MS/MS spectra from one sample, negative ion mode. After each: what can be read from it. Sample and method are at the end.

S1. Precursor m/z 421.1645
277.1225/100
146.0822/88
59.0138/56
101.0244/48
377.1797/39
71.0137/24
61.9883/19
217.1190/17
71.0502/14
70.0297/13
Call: Fragments with one fitting formula: 146.0822 C6H12NO3-, 101.0244 C4H5O3-, 71.0502 C4H7O-, 71.0137 C3H3O2-, 70.0297 C3H4NO-, 59.0138 C2H3O2-. Collision energy 27.5.

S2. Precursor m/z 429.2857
59.0138/100 (C2H3O2-)
295.2286/8 (C18H31O3-)
Call: Ion C23H41O7-, likely [M-H]- of C23H42O7; structure open. Likely class: Fatty Acyls. Collision energy 27.5.

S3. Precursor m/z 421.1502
259.0971/100
121.0294/50 (C7H5O2-)
108.0216/31 (C6H4O2-•)
137.0607/25 (C8H9O2-)
122.0375/24 (C7H6O2-•)
59.0138/12 (C2H3O2-)
260.1006/9
71.0138/5 (C3H3O2-)
115.0037/3
123.0457/2
Call: The ion is C21H25O9-. Likely class: Stilbenes. Collision energy 27.5.

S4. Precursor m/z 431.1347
189.0768/100 (C8H13O5-)
129.0558/59 (C6H9O3-)
259.0609/48
99.0816/20 (C6H11O-)
127.0765/19 (C7H11O2-)
59.0138/12 (C2H3O2-)
152.0115/10 (C7H4O4-•)
187.0974/9 (C9H15O4-)
125.0973/9 (C8H13O-)
431.1361/8 (C22H23O9- (precursor))
Call: Best ion formula, uncertain: C22H23O9-. Collision energy 27.5.

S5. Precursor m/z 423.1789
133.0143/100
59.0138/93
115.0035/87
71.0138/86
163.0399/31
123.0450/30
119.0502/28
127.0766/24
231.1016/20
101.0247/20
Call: Fragments with one fitting formula: 127.0766 C7H11O2-, 123.0450 C7H7O2-, 119.0502 C8H7O-, 115.0035 C4H3O4-, 101.0247 C4H5O3-, 71.0138 C3H3O2-, 59.0138 C2H3O2-. Collision energy 27.5.

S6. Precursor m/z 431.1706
99.0815/100 (C6H11O-)
259.0971/81
127.0764/61 (C7H11O2-)
129.0558/52 (C6H9O3-)
59.0137/19 (C2H3O2-)
57.0345/18 (C3H5O-)
171.0662/13 (C8H11O4-)
121.0294/11 (C7H5O2-)
260.1004/9
198.0686/9
Call: Best ion formula, uncertain: C23H27O8-. Collision energy 27.5.

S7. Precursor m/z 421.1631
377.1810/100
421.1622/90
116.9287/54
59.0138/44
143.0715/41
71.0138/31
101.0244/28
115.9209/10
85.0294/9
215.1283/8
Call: Fragments with one fitting formula: 143.0715 C7H11O3-, 101.0244 C4H5O3-, 85.0294 C4H5O2-, 71.0138 C3H3O2-, 59.0138 C2H3O2-. Collision energy 27.5.

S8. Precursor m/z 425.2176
309.2070/100
99.0816/51 (C6H11O-)
71.0138/34 (C3H3O2-)
127.0764/32 (C7H11O2-)
129.0557/32 (C6H9O3-)
291.1964/25
189.0766/22 (C8H13O5-)
115.0035/15 (C4H3O4-)
310.2100/12
72.9930/8 (C2HO3-)
Call: Ion C22H33O8-, likely [M-H]- of C22H34O8; structure open. Collision energy 27.5.

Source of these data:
Species named by the depositors: Bletilla striata
MS platform: Q Exactive
Study: Reference metabolome of Bletilla striata, several tissues, redundant spectra removed
